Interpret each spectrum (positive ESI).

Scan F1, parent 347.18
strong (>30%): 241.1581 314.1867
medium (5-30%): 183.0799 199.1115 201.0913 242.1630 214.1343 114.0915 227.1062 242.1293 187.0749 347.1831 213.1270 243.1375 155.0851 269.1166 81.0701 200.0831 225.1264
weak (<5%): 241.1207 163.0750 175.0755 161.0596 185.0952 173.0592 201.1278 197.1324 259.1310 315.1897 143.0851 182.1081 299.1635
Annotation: Fragments with one fitting formula: 155.0851 C12H11+, 114.0915 C6H12NO+, 81.0701 C6H9+. tR 3.7 min.

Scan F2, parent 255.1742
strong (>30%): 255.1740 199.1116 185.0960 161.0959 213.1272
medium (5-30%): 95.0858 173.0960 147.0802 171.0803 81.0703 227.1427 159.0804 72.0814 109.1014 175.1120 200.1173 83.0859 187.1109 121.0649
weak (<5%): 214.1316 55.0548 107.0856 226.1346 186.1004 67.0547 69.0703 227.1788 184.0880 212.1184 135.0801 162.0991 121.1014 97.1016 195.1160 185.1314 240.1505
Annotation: Fragments with one fitting formula: 121.0649 C8H9O+, 109.1014 C8H13+, 107.0856 C8H11+, 95.0858 C7H11+, 83.0859 C6H11+, 81.0703 C6H9+, 69.0703 C5H9+, 67.0547 C5H7+, 55.0548 C4H7+. tR 3.4 min.

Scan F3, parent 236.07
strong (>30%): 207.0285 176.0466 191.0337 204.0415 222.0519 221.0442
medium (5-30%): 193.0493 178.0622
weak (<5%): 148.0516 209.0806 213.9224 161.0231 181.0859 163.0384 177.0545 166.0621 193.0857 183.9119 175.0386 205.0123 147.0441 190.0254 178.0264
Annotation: Reads as calcium adduct ion (CaC9H17O3Na+). tR 3.3 min.

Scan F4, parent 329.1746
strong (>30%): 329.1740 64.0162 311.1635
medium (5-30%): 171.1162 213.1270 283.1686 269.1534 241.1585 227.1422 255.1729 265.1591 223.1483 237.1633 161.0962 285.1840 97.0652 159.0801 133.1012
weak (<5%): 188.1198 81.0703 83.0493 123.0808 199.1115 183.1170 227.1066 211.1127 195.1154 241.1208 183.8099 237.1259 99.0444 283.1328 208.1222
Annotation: Fragments with one fitting formula: 133.1012 C10H13+, 123.0808 C8H11O+, 99.0444 C5H7O2+, 97.0652 C6H9O+, 83.0493 C5H7O+, 81.0703 C6H9+. tR 3.4 min.

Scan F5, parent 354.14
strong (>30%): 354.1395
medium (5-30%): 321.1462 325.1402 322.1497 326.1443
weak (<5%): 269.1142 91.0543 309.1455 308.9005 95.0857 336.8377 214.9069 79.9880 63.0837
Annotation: Best ion formula, uncertain: C19H22NaO5+. The selected precursor is its M+1 isotope peak. tR 3.8 min.

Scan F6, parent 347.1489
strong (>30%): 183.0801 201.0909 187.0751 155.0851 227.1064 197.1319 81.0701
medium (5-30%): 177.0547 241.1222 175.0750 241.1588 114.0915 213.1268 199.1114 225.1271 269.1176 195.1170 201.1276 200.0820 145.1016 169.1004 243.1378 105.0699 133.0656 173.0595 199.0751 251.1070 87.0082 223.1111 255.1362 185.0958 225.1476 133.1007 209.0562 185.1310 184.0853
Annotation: Fragments with one fitting formula: 155.0851 C12H11+, 145.1016 C11H13+, 133.1007 C10H13+, 114.0915 C6H12NO+, 105.0699 C8H9+, 87.0082 C3H3O3+, 81.0701 C6H9+. tR 3.6 min.

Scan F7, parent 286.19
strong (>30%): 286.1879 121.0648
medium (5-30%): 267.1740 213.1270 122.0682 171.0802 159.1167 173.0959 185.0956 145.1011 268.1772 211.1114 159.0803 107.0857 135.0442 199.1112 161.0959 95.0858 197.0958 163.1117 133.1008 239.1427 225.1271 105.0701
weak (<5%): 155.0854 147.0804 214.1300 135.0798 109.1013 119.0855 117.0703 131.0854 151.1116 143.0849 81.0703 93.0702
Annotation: Fragments with one fitting formula: 163.1117 C11H15O+, 159.1167 C12H15+, 155.0854 C12H11+, 145.1011 C11H13+, 133.1008 C10H13+, 121.0648 C8H9O+, 109.1013 C8H13+, 107.0857 C8H11+, 105.0701 C8H9+, 95.0858 C7H11+. tR 3.8 min.

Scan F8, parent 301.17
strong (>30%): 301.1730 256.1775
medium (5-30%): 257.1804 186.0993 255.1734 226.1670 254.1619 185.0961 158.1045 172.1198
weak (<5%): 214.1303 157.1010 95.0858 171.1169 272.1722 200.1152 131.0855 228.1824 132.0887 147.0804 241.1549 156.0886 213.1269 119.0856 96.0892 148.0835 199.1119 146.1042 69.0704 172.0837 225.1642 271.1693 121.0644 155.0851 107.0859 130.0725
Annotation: Fragments with one fitting formula: 171.1169 C13H15+, 157.1010 C12H13+, 95.0858 C7H11+. tR 3.5 min.

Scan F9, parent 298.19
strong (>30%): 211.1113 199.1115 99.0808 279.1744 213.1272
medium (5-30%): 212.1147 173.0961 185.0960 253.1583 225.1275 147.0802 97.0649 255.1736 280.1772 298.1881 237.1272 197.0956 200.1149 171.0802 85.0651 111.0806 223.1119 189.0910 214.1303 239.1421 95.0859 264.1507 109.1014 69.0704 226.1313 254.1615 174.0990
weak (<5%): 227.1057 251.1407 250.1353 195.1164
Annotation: Reads as calcium adduct ion (CaC12H31N2O2Na+). tR 3.8 min.

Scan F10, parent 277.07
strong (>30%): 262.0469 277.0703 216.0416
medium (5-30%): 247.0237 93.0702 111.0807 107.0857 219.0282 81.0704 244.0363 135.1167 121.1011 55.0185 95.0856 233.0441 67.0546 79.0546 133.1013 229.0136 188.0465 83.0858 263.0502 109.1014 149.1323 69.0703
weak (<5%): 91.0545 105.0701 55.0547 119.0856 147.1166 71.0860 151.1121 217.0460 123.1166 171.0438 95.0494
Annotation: Fragments with one fitting formula: 111.0807 C7H11O+, 109.1014 C8H13+, 107.0857 C8H11+, 95.0856 C7H11+, 93.0702 C7H9+, 83.0858 C6H11+, 81.0704 C6H9+, 79.0546 C6H7+, 69.0703 C5H9+, 67.0546 C5H7+, 55.0185 C3H3O+. tR 3.9 min.

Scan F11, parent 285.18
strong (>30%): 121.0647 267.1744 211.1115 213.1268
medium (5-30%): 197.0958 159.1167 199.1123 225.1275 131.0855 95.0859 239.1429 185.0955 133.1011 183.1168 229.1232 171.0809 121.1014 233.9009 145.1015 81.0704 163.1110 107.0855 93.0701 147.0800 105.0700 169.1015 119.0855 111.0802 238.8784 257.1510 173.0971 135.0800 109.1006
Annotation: Fragments with one fitting formula: 133.1011 C10H13+, 121.0647 C8H9O+, 119.0855 C9H11+, 109.1006 C8H13+, 107.0855 C8H11+, 105.0700 C8H9+, 95.0859 C7H11+, 93.0701 C7H9+, 81.0704 C6H9+. tR 3.8 min.

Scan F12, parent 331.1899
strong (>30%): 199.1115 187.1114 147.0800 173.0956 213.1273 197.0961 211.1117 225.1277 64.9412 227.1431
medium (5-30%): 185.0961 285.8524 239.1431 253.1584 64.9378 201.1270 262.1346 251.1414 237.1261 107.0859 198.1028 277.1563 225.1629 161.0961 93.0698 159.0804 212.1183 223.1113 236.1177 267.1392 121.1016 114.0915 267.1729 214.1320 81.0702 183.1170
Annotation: Fragments with one fitting formula: 114.0915 C6H12NO+, 107.0859 C8H11+, 93.0698 C7H9+, 81.0702 C6H9+. tR 3.7 min.

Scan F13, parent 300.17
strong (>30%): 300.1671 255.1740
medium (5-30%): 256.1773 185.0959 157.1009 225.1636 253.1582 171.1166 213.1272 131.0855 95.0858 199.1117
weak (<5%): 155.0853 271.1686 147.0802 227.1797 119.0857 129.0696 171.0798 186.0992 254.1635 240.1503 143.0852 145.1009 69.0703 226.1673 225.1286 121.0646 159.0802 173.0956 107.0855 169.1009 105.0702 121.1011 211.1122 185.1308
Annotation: Fragments with one fitting formula: 171.1166 C13H15+, 157.1009 C12H13+, 155.0853 C12H11+, 131.0855 C10H11+, 129.0696 C10H9+, 119.0857 C9H11+, 95.0858 C7H11+. tR 3.5 min.

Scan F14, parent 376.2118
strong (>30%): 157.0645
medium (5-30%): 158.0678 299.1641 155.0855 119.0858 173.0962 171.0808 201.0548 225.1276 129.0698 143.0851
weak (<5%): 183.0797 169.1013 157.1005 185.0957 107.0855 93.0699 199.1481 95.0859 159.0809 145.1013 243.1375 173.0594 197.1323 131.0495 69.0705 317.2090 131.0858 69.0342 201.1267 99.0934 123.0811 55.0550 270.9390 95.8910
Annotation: Fragments with one fitting formula: 155.0855 C12H11+, 143.0851 C11H11+, 129.0698 C10H9+, 119.0858 C9H11+. tR 3.8 min.

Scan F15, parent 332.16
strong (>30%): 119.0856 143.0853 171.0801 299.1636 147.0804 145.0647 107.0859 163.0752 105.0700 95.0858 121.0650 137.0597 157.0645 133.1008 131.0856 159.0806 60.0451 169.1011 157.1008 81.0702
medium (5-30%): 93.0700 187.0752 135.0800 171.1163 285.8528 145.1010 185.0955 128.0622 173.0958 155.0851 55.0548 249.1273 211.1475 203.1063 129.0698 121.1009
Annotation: Fragments with one fitting formula: 171.1163 C13H15+, 169.1011 C13H13+, 157.1008 C12H13+, 155.0851 C12H11+, 145.1010 C11H13+, 143.0853 C11H11+, 133.1008 C10H13+, 131.0856 C10H11+, 129.0698 C10H9+, 121.0650 C8H9O+, 119.0856 C9H11+, 107.0859 C8H11+, 105.0700 C8H9+, 95.0858 C7H11+, 93.0700 C7H9+, 81.0702 C6H9+, 60.0451 C2H6NO+, 55.0548 C4H7+. tR 3.8 min.

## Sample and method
Organism: Euphorbiaceae
MS platform: Q-Exactive Plus
Preparation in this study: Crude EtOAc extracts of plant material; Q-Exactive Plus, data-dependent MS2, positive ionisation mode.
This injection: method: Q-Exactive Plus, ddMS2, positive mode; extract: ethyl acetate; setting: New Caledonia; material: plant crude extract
Study: New Caledonian Euphorbiaceae part1
